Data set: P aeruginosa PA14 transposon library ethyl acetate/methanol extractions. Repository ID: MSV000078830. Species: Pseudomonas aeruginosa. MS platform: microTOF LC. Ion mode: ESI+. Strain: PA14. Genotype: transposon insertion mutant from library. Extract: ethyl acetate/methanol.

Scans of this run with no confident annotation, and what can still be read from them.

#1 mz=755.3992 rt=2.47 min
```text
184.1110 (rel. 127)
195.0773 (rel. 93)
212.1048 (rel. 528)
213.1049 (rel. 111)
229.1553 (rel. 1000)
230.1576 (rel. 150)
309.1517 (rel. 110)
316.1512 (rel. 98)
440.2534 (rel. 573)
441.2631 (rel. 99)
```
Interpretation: C33H55N8O12+; most likely C33H54N8O12 as [M+H]+. No structure assigned. (p = 0.85).
Annotated peaks: 184.1110 C13H14N+ | 195.0773 C9H11N2O3+ | 229.1553 C11H21N2O3+

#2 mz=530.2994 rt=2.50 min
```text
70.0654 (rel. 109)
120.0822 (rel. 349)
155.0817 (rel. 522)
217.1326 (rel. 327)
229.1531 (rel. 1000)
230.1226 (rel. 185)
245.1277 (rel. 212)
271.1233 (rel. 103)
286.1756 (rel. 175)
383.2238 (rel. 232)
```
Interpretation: Tentatively CCC(C)C(NC(=O)C1CCCN1C(=O)CNC(=O)C1CCCN1C(=O)C(N)Cc1ccccc1)C(=O)O or a related isomer (C27H39N5O6, [M+H]+). A better scan would help confirm this. (p = 0.51).
Ranked candidates for C27H39N5O6 [M+H]+: CCC(C)C(NC(=O)C1CCCN1C(=O)CNC(=O)C1CCCN1C(=O)C(N)Cc1ccccc1)C(=O)O 0.29 | CC(C)CC(NC(=O)C1CCCN1C(=O)CNC(=O)C1CCCN1C(=O)C(N)Cc1ccccc1)C(=O)O (in silico) 0.07 | CCC(C)C(NC(=O)C1CCCN1C(=O)C(Cc1ccccc1)NC(=O)C1CCCN1C(=O)CN)C(=O)O 0.03 | something else 0.61
Annotated peaks: 70.0654 C4H8N+ | 120.0822 C8H10N+ | 155.0817 C7H11N2O2+ | 217.1326 C13H17N2O+ | 229.1531 C11H21N2O3+ | 230.1226 C8H16N5O3+ | 245.1277 C14H17N2O2+ | 271.1233 C19H15N2+ | 286.1756 C13H24N3O4+

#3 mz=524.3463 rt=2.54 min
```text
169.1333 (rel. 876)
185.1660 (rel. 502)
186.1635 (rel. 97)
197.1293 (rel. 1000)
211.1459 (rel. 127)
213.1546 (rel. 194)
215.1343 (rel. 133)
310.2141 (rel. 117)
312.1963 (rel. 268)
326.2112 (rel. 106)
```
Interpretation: Tentatively CC(C)CC(NC(=O)C(N)C(C)C)C(=O)N1CCCC1C(=O)NC(C(=O)N1CCCC1C(=O)O)C(C)C or a related isomer (C26H45N5O6, [M+H]+). Likely class: Polypeptides. A better scan would help confirm this. (p = 0.53).
Ranked candidates for C26H45N5O6 [M+H]+: CC(C)CC(NC(=O)C(N)C(C)C)C(=O)N1CCCC1C(=O)NC(C(=O)N1CCCC1C(=O)O)C(C)C 0.53 | CCC(C)C(NC(=O)C(N)C(C)C)C(=O)N1CCCC1C(=O)NC(C(=O)N1CCCC1C(=O)O)C(C)C (in silico) 0.03 | something else 0.44
Annotated peaks: 169.1333 C9H17N2O+ | 185.1660 C10H21N2O+ | 197.1293 C10H17N2O2+ | 310.2141 C16H28N3O3+ | 326.2112 C16H28N3O4+

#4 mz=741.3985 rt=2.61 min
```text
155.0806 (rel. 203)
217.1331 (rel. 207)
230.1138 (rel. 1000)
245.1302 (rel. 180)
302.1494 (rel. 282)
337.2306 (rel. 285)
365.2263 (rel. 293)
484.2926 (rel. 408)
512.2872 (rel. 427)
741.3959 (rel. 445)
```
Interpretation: Tentatively CCC(C)C(NC(=O)C1CCCN1C(=O)CNC(=O)C1CCCN1C(=O)C(N)Cc1ccccc1)C(=O)N1CCCC1C(=O)NC(CC(N)=O)C(=O)O or a related isomer (C36H52N8O9, [M+H]+). A better scan would help confirm this. (p = 0.57).
Ranked candidates for C36H52N8O9 [M+H]+: CCC(C)C(NC(=O)C1CCCN1C(=O)CNC(=O)C1CCCN1C(=O)C(N)Cc1ccccc1)C(=O)N1CCCC1C(=O)NC(CC(N)=O)C(=O)O 0.57 | something else 0.43
Annotated peaks: 217.1331 C13H17N2O+ | 741.3959 C36H53N8O9+ (precursor)

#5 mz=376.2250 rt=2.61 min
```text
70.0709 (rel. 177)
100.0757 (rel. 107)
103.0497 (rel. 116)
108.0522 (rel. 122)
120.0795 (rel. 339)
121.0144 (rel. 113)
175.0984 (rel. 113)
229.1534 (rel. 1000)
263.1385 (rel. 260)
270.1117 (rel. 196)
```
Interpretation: Tentative composition C20H30N3O4+. A better scan would help confirm this. (p = 0.70).
Ranked candidates for C20H29N3O4 [M+H]+: Phe-Pro-Ile, CCC(C)C(NC(=O)C1CCCN1C(=O)C(N)Cc1ccccc1)C(=O)O 0.24 | CC(C)C(NC(=O)C1CCN(C(=O)C(N)Cc2ccccc2)CC1)C(=O)O 0.03 | something else 0.73
Annotated peaks: 100.0757 C5H10NO+ | 103.0497 C3H7N2O2+ | 120.0795 C8H10N+ | 229.1534 C11H21N2O3+ | 263.1385 C14H19N2O3+

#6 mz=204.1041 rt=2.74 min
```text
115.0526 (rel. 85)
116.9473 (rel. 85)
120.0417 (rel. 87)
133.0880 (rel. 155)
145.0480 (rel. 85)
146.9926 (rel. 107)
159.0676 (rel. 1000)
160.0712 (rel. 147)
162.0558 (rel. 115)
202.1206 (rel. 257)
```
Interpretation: Tentative composition C12H14NO2+. (p = 0.56).
Ranked candidates for C12H13NO2 [M+H]+: 1-hydroxy-2-propylquinolin-4-one, CCCc1cc(=O)c2ccccc2n1O 0.46 | something else 0.54
Annotated peaks: 115.0526 C9H7+ loss of C3H7NO2 | 162.0558 C9H8NO2+ loss of C3H6

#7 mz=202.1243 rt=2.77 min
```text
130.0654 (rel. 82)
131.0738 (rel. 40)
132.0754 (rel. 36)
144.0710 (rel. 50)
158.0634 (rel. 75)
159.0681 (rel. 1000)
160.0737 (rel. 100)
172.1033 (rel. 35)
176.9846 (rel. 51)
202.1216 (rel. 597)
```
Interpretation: Tentatively 2-butyl-1H-quinolin-4-one, CCCCc1cc(=O)c2ccccc2[nH]1 (C13H15NO, [M+H]+). Likely class: Quinolines and derivatives. (p = 0.64).
Ranked candidates for C13H15NO [M+H]+: 2-butyl-1H-quinolin-4-one, CCCCc1cc(=O)c2ccccc2[nH]1 0.64 | 2-(2-methylpropyl)-1H-quinolin-4-one, CC(C)Cc1cc(=O)c2ccccc2[nH]1 0.06 | 3-butyl-1H-quinolin-4-one, CCCCc1c[nH]c2ccccc2c1=O 0.03 | something else 0.27
Annotated peaks: 130.0654 C9H8N+ loss of C4H8O | 202.1216 C13H16NO+ (precursor)

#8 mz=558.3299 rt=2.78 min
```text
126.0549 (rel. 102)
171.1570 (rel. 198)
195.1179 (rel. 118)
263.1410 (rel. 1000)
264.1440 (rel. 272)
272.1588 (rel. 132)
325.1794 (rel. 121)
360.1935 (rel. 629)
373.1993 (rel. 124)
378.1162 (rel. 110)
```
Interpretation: [M+H]+ of C29H43N5O6; probably CC(C)C(N)C(=O)NC(C(=O)N1CCCC1C(=O)N1CCCC1C(=O)NC(Cc1ccccc1)C(=O)O)C(C)C or a near isomer. Likely class: Polypeptides. A better scan would help confirm this. (p = 0.73).
Ranked candidates for C29H43N5O6 [M+H]+: CC(C)C(N)C(=O)NC(C(=O)N1CCCC1C(=O)N1CCCC1C(=O)NC(Cc1ccccc1)C(=O)O)C(C)C 0.73 | something else 0.27
Annotated peaks: 126.0549 C6H8NO2+ | 195.1179 C15H15+ | 360.1935 C19H26N3O4+ | 373.1993 C22H29O5+

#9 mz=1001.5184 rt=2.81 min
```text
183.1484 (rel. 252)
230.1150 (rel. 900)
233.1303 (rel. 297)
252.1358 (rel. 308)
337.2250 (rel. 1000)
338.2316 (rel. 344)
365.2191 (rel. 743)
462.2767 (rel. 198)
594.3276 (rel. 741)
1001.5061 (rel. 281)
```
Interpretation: Tentatively CCC(C)C(NC(=O)C1CCCN1C(=O)CNC(=O)C1CCCN1C(=O)C(Cc1ccccc1)NC(=O)C1CCCN1C(=O)C(N)Cc1ccc(O)cc1)C(=O)N1CCCC1C(=O)NC(CC(N)=O)C(=O)O or a related isomer (C50H68N10O12, [M+H]+). (p = 0.51).
Ranked candidates for C50H68N10O12 [M+H]+: CCC(C)C(NC(=O)C1CCCN1C(=O)CNC(=O)C1CCCN1C(=O)C(Cc1ccccc1)NC(=O)C1CCCN1C(=O)C(N)Cc1ccc(O)cc1)C(=O)N1CCCC1C(=O)NC(CC(N)=O)C(=O)O 0.30 | something else 0.70
Annotated peaks: 183.1484 C10H19N2O+ | 1001.5061 C50H69N10O12+ (precursor)

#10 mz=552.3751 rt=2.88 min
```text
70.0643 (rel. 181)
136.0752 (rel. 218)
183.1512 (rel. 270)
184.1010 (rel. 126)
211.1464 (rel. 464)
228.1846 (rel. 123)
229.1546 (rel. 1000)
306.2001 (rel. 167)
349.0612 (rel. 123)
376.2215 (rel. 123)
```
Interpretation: Tentative composition C28H50N5O6+. (p = 0.58).
Ranked candidates for C28H49N5O6 [M+H]+: CCC(C)C(N)C(=O)N1CCCC1C(=O)NC(C(=O)N1CCCC1C(=O)NC(C(=O)O)C(C)CC)C(C)CC (in silico) 0.15 | something else 0.85
Annotated peaks: 70.0643 C4H8N+ | 136.0752 C8H10NO+ | 183.1512 C10H19N2O+ | 229.1546 C11H21N2O3+ | 306.2001 C13H28N3O5+

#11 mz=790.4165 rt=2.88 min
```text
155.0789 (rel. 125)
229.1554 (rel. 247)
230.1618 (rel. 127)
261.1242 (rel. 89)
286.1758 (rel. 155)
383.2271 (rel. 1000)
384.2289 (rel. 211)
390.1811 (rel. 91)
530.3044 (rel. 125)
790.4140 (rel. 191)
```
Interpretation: Tentatively CCC(C)C(NC(=O)C1CCCN1C(=O)CNC(=O)C1CCCN1C(=O)C(Cc1ccccc1)NC(=O)C1CCCN1C(=O)C(N)Cc1ccc(O)cc1)C(=O)O or a related isomer (C41H55N7O9, [M+H]+). (p = 0.68).
Ranked candidates for C41H55N7O9 [M+H]+: CCC(C)C(NC(=O)C1CCCN1C(=O)CNC(=O)C1CCCN1C(=O)C(Cc1ccccc1)NC(=O)C1CCCN1C(=O)C(N)Cc1ccc(O)cc1)C(=O)O 0.68 | something else 0.32
Annotated peaks: 229.1554 C11H21N2O3+ | 230.1618 C9H20N5O2+ | 261.1242 C14H17N2O3+ | 790.4140 C41H56N7O9+ (precursor)

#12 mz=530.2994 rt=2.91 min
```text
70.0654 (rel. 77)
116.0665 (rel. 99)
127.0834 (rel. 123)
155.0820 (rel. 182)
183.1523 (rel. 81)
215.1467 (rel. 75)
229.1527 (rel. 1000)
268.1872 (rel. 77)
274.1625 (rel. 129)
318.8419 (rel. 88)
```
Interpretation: Tentatively CCC(C)C(NC(=O)C1CCCN1C(=O)CNC(=O)C1CCCN1C(=O)C(N)Cc1ccccc1)C(=O)O or a related isomer (C27H39N5O6, [M+H]+). Likely class: Polypeptides. A better scan would help confirm this. (p = 0.52).
Ranked candidates for C27H39N5O6 [M+H]+: CCC(C)C(NC(=O)C1CCCN1C(=O)CNC(=O)C1CCCN1C(=O)C(N)Cc1ccccc1)C(=O)O 0.33 | CC(C)CC(NC(=O)C1CCCN1C(=O)CNC(=O)C1CCCN1C(=O)C(N)Cc1ccccc1)C(=O)O (in silico) 0.07 | CCC(C)C(NC(=O)C1CCCN1C(=O)C(Cc1ccccc1)NC(=O)C1CCCN1C(=O)CN)C(=O)O 0.03 | something else 0.57
Annotated peaks: 70.0654 C4H8N+ | 155.0820 C7H11N2O2+ | 229.1527 C11H21N2O3+ | 268.1872 C10H26N3O5+ | 274.1625 C13H24NO5+

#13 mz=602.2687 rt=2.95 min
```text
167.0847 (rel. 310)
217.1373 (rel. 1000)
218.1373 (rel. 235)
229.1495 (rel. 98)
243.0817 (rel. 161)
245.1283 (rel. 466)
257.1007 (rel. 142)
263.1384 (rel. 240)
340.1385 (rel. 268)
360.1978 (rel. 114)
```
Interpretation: C29H40N5O7S+; most likely C29H39N5O7S as [M+H]+. No structure assigned. A better scan would help confirm this. (p = 0.86).
Ranked candidates for C29H39N5O7S [M+H]+: CSCCC(NC(=O)C1CCC(=O)N1)C(=O)N1CCCC1C(=O)NC(Cc1ccccc1)C(=O)N1CCCC1C(=O)O (in silico) 0.18 | something else 0.82
Annotated peaks: 217.1373 C10H21N2OS+ | 218.1373 C10H20NO4+ | 229.1495 C10H21N4S+ | 245.1283 C14H17N2O2+ | 263.1384 C14H19N2O3+

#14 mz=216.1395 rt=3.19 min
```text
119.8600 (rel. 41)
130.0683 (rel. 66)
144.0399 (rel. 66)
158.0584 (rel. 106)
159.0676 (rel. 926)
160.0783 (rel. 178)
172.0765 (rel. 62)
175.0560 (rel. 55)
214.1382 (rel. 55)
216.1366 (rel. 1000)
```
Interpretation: C14H18NO+; most likely C14H17NO as [M+H]+. No structure assigned. A better scan would help confirm this. (p = 0.76).
Ranked candidates for C14H17NO [M+H]+: Pseudane V, CCCCCc1cc(=O)c2ccccc2[nH]1 0.30 | 2-isopentylquinoline-4-one, CC(C)CCc1cc(=O)c2ccccc2[nH]1 0.07 | something else 0.63
Annotated peaks: 158.0584 C10H8NO+ loss of C4H10 | 172.0765 C11H10NO+ loss of C3H8 | 216.1366 C14H18NO+ (precursor)

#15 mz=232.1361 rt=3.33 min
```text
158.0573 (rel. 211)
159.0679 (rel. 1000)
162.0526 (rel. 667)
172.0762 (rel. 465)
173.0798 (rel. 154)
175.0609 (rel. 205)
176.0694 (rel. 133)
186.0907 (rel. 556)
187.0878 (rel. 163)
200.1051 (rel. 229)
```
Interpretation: C14H18NO2+; most likely C14H17NO2 as [M+H]+. No structure assigned. (p = 0.74).
Annotated peaks: 172.0762 C11H10NO+ loss of C3H8O | 176.0694 C10H10NO2+ loss of C4H8 | 186.0907 C12H12NO+ loss of C2H6O | 200.1051 C13H14NO+ loss of CH4O

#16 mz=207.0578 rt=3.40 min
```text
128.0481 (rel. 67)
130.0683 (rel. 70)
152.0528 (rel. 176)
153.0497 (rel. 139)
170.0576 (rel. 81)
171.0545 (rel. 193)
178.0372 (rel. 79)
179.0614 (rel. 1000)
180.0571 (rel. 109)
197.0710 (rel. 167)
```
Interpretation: Tentative composition C13H7N2O+. A better scan would help confirm this. (p = 0.63).
Ranked candidates for C13H8N2O2 [M+H-H2O]+: phenazine-1-carboxylic acid, O=C(O)c1cccc2nc3ccccc3nc12 0.30 | something else 0.70
Annotated peaks: 179.0614 C12H7N2+ loss of CO

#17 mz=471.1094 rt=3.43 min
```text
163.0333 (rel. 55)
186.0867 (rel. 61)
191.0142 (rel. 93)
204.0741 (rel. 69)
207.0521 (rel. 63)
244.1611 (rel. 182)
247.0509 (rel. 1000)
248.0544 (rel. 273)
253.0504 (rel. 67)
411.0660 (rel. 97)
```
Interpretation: Tentative composition C26H16N4NaO4+. A better scan would help confirm this. (p = 0.62)

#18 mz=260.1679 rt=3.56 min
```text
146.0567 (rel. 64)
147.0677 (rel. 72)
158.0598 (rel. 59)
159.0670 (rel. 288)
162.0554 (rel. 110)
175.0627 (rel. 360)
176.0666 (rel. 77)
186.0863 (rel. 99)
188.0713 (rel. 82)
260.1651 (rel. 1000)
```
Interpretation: Reads as calcium adduct ion (CaC15H26N+). (p = 0.70)

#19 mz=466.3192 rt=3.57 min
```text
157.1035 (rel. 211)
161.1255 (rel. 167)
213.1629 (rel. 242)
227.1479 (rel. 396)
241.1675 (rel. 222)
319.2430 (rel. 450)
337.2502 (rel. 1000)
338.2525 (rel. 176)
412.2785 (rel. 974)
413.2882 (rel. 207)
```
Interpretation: Tentatively glycocholic acid, CC(CCC(=O)NCC(=O)O)C1CCC2C3C(O)CC4CC(O)CCC4(C)C3CC(O)C12C (C26H43NO6, [M+H]+). Likely class: Steroids and steroid derivatives. (p = 0.53).
Ranked candidates for C26H43NO6 [M+H]+: glycocholic acid, CC(CCC(=O)NCC(=O)O)C1CCC2C3C(O)CC4CC(O)CCC4(C)C3CC(O)C12C 0.53 | CC(CCC(=O)NCC(=O)O)C1CCC2C3(O)CCC4CC(O)CCC4(C)C3CC(O)C12C 0.06 | something else 0.41
Annotated peaks: 213.1629 C16H21+ | 319.2430 C24H31+ | 337.2502 C24H33O+ | 413.2882 C23H41O6+ loss of C3H3N

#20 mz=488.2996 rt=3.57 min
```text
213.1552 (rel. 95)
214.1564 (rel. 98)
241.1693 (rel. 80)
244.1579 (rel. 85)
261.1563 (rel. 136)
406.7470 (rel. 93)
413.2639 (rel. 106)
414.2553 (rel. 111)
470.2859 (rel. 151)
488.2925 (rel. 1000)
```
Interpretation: Tentative composition C26H43NNaO6+. Likely class: Steroids and steroid derivatives. A better scan would help confirm this. (p = 0.68).
Ranked candidates for C26H43NO6 [M+Na]+: glycocholic acid, CC(CCC(=O)NCC(=O)O)C1CCC2C3C(O)CC4CC(O)CCC4(C)C3CC(O)C12C 0.08 | CC(CCC(=O)NCC(=O)O)C1CCC2C3CC(O)C4CC(O)CCC4(C)C3CC(O)C12C 0.03 | something else 0.89
Annotated peaks: 413.2639 C24H38NaO4+ loss of C2H5NO2 | 470.2859 C26H41NNaO5+ loss of H2O | 488.2925 C26H43NNaO6+ (precursor)

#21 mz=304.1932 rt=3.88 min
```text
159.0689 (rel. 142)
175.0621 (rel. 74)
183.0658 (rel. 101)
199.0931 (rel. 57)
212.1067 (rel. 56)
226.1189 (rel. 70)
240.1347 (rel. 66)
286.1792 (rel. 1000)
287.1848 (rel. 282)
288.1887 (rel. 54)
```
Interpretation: Ion formula C18H26NO3+; adduct and structure open. Likely class: Quinolines and derivatives. A better scan would help confirm this. (p = 0.92).
Annotated peaks: 286.1792 C18H24NO2+ loss of H2O

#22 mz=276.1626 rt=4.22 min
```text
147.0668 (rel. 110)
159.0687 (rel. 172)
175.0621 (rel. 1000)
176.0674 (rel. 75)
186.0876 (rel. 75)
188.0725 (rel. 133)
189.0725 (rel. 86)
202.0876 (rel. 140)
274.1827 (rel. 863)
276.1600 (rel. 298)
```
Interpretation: C16H22NO3+; most likely C16H21NO3 as [M+H]+. No structure assigned. Likely class: Quinolines and derivatives. (p = 0.88).
Ranked candidates: 2-heptyl-1,3-dihydroxyquinolin-4-one, CCCCCCCc1c(O)c(=O)c2ccccc2n1O as [M+H]+ 0.14 | 1-hydroxy-2-(7-hydroxyheptyl)quinolin-1-ium-4-ol, OCCCCCCCc1cc(O)c2ccccc2[n+]1O as [M+H]+ 0.11 | 3-hydroxy-2-(7-hydroxyheptyl)-1H-quinolin-4-one, OCCCCCCCc1nc2ccccc2c(O)c1O as [M+H]+ (in silico) 0.11 | something else 0.64
Annotated peaks: 188.0725 C11H10NO2+ loss of C5H12O | 202.0876 C12H12NO2+ loss of C4H10O | 276.1600 C16H22NO3+ (precursor)

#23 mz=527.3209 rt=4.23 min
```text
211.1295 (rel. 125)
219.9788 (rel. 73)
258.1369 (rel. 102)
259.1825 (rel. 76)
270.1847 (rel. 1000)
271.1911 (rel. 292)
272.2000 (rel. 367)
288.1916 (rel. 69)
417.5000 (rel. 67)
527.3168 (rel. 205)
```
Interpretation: Tentatively Rha-C10-C10, CCCCCCCC(CC(=O)O)OC(=O)CC(CCCCCCC)OC1OC(C)C(O)C(O)C1O or a related isomer (C26H48O9, [M+Na]+). A better scan would help confirm this. (p = 0.55).
Ranked candidates for C26H48O9 [M+Na]+: Rha-C10-C10, CCCCCCCC(CC(=O)O)OC(=O)CC(CCCCCCC)OC1OC(C)C(O)C(O)C1O 0.55 | something else 0.45
Annotated peaks: 211.1295 C10H20NaO3+ | 527.3168 C26H48NaO9+ (precursor)

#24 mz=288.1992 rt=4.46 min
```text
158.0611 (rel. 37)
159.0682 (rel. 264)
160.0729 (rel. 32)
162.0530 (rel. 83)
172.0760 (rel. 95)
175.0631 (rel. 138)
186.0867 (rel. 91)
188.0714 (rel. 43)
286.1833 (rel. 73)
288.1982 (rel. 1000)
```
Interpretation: Ion formula C18H26NO2+; adduct and structure open. Likely class: Quinolines and derivatives. A better scan would help confirm this. (p = 0.97).
Annotated peaks: 158.0611 C10H8NO+ | 162.0530 C9H8NO2+ | 172.0760 C11H10NO+ | 188.0714 C11H10NO2+ | 288.1982 C18H26NO2+ (precursor)

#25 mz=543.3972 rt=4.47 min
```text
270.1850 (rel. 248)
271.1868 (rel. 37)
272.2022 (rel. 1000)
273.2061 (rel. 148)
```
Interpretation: Tentative composition C36H51N2O2+. (p = 0.77).
Annotated peaks: 270.1850 C18H24NO+ | 272.2022 C18H26NO+

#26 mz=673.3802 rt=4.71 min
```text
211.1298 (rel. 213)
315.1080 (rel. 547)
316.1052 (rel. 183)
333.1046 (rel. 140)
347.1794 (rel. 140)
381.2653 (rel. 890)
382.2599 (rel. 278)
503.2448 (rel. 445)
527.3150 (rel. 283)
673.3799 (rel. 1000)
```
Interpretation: Tentative composition C32H58NaO13+. (p = 0.58).
Ranked candidates for C32H58O13 [M+Na]+: Rha-Rha-C10-C10, CCCCCCCC(CC(=O)O)OC(=O)CC(CCCCCCC)OC1OC(C)C(O)C(O)C1OC1OC(C)C(O)C(O)C1O 0.38 | CCCCCCCC(CC(=O)O)OC(=O)CC(CCCCCCC)OC1OC(C)C(O)C(OC2OC(C)C(O)C(O)C2O)C1O 0.07 | CCCCCC(C)C(CC(=O)O)OC(=O)CC(OC1OC(C)C(O)C(O)C1OC1OC(C)C(O)C(O)C1O)C(C)CCCCC 0.04 | something else 0.51
Annotated peaks: 211.1298 C10H20NaO3+ | 333.1046 C10H21O12+ | 527.3150 C26H48NaO9+ | 673.3799 C32H58NaO13+ (precursor)

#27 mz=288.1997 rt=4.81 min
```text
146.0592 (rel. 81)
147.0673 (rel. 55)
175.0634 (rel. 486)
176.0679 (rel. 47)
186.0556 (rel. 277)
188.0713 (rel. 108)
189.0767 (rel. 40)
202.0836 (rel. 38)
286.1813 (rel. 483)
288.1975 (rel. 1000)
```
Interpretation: Reads as calcium adduct ion (CaC17H30N+). (p = 0.56)

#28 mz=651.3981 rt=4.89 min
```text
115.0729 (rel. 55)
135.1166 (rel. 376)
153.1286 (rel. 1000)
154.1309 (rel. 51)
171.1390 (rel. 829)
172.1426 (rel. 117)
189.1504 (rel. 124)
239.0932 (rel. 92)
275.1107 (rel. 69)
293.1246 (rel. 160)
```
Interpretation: Tentatively Rha-Rha-C10-C10, CCCCCCCC(CC(=O)O)OC(=O)CC(CCCCCCC)OC1OC(C)C(O)C(O)C1OC1OC(C)C(O)C(O)C1O or a related isomer (C32H58O13, [M+H]+). Likely class: Fatty Acyls. (p = 0.60).
Ranked candidates for C32H58O13 [M+H]+: Rha-Rha-C10-C10, CCCCCCCC(CC(=O)O)OC(=O)CC(CCCCCCC)OC1OC(C)C(O)C(O)C1OC1OC(C)C(O)C(O)C1O 0.60 | CCCCCCCC(CC(=O)O)OC(=O)CC(CCCCCCC)OC1OC(C)C(O)C(OC2OC(C)C(O)C(O)C2O)C1O 0.12 | something else 0.28
Annotated peaks: 135.1166 C10H15+ | 153.1286 C10H17O+ | 171.1390 C10H19O2+ | 189.1504 C10H21O3+ | 239.0932 C12H15O5+ | 275.1107 C12H19O7+ | 293.1246 C12H21O8+

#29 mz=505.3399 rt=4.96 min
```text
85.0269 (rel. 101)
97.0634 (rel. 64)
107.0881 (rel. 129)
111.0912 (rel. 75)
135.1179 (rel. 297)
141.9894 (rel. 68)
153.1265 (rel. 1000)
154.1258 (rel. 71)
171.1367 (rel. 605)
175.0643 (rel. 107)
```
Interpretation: [M+H]+ of C26H48O9; probably Rha-C10-C10, CCCCCCCC(CC(=O)O)OC(=O)CC(CCCCCCC)OC1OC(C)C(O)C(O)C1O or a near isomer. Likely class: Fatty Acyls. (p = 0.75).
Ranked candidates for C26H48O9 [M+H]+: Rha-C10-C10, CCCCCCCC(CC(=O)O)OC(=O)CC(CCCCCCC)OC1OC(C)C(O)C(O)C1O 0.75 | something else 0.25
Annotated peaks: 85.0269 C4H5O2+ | 97.0634 C6H9O+ | 135.1179 C10H15+ | 153.1265 C10H17O+ | 171.1367 C10H19O2+

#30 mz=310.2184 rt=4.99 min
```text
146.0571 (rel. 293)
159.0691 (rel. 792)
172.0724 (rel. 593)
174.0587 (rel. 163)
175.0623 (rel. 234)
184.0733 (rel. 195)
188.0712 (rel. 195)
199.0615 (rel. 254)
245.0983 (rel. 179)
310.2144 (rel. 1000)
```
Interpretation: Tentative composition C21H28NO+. A better scan would help confirm this. Much of the strong signal is not assigned to this ion.

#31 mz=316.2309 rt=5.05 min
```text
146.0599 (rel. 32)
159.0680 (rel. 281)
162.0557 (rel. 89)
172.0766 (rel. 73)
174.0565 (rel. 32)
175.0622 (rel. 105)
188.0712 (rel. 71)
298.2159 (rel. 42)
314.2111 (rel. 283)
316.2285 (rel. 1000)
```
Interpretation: C20H30NO2+; most likely C20H29NO2 as [M+H]+. No structure assigned. Likely class: Quinolines and derivatives. (p = 0.98).
Ranked candidates for C20H29NO2 [M+H]+: 1-hydroxy-2-undecylquinolin-4-one, CCCCCCCCCCCc1cc(=O)c2ccccc2n1O 0.46 | 3-hydroxy-2-undecyl-1H-quinolin-4-one, CCCCCCCCCCCc1[nH]c2ccccc2c(=O)c1O 0.06 | 2-decyl-1-hydroxy-3-methylquinolin-4-one, CCCCCCCCCCc1c(C)c(=O)c2ccccc2n1O 0.04 | something else 0.44
Annotated peaks: 146.0599 C9H8NO+ | 162.0557 C9H8NO2+ | 172.0766 C11H10NO+ | 174.0565 C10H8NO2+ | 188.0712 C11H10NO2+ | 298.2159 C20H28NO+ loss of H2O | 316.2285 C20H30NO2+ (precursor)

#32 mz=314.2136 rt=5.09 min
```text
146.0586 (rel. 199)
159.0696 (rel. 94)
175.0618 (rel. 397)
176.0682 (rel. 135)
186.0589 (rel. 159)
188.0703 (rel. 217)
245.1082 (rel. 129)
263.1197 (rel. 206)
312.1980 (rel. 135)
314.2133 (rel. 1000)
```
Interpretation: Tentative composition C20H28NO2+. A better scan would help confirm this.

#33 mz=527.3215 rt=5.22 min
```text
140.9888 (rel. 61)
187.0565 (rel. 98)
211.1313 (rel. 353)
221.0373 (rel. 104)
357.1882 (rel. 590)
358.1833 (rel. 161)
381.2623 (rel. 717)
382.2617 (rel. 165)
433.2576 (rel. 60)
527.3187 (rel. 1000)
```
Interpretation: Tentatively Rha-C10-C10, CCCCCCCC(CC(=O)O)OC(=O)CC(CCCCCCC)OC1OC(C)C(O)C(O)C1O or a related isomer (C26H48O9, [M+Na]+). (p = 0.67).
Ranked candidates for C26H48O9 [M+Na]+: Rha-C10-C10, CCCCCCCC(CC(=O)O)OC(=O)CC(CCCCCCC)OC1OC(C)C(O)C(O)C1O 0.47 | CC1OC(OCCCCCCCCCC(=O)OCCCCCCCCCC(=O)O)C(O)C(O)C1O 0.06 | CCCCCCCCC(OC(=O)CC(CCCCCCC)OC1OC(C)C(O)C(O)C1O)C(=O)O 0.06 | something else 0.41
Annotated peaks: 187.0565 C6H12NaO5+ | 527.3187 C26H48NaO9+ (precursor)

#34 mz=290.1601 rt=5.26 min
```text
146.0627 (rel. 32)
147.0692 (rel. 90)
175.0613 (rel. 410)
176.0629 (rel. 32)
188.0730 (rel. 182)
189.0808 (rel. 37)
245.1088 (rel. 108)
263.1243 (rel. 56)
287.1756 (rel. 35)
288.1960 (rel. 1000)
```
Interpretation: Tentative composition C14H20N5O2+. Much of the strong signal is not assigned to this ion.
